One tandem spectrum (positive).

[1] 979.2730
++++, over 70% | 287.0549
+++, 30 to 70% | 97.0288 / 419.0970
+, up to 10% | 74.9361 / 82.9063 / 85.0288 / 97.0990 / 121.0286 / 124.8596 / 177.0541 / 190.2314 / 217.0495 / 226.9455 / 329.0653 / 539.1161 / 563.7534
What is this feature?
Ion formula probably C44H51O25+. (p = 0.75). tR 4.3 min.
Peaks:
419.0970 C20H19O10+
287.0549 C15H11O6+
217.0495 C12H9O4+
177.0541 C10H9O3+
121.0286 C7H5O2+
97.0288 C5H5O2+
85.0288 C4H5O2+

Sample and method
Organism: Medicago lupulina
Acquired on: Orbitrap Fusion
Sample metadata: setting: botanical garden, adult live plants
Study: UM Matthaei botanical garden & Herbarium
Tags: Plant peptides
